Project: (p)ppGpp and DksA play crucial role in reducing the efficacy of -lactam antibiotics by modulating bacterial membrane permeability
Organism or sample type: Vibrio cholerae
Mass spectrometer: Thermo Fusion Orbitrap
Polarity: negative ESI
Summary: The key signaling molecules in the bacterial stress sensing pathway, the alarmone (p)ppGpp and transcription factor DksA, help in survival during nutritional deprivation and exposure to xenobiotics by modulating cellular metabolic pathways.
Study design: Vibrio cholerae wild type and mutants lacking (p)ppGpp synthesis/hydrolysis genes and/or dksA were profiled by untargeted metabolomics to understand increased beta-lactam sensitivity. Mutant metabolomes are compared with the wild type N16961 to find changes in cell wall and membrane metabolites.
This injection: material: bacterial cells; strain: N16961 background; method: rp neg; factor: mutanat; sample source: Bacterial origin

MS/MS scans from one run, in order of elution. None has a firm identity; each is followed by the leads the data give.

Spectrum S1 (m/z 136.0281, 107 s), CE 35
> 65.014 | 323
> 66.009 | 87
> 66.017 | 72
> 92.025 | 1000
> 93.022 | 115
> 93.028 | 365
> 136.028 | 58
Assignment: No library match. No confident formula. The spectrum may be mixed.

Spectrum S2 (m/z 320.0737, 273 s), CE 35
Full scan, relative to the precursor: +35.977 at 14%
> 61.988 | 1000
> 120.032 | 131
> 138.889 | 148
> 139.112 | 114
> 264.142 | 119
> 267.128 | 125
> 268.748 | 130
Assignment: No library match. Formula candidates: C10H14N3O9- 0.21.

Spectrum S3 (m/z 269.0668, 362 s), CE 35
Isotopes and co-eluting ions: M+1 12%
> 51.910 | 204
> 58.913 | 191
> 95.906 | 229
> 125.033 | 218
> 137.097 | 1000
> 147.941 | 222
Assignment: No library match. Formula candidates: C12H13O7- 0.55. The first would be C12H14O7 as [M-H]-.
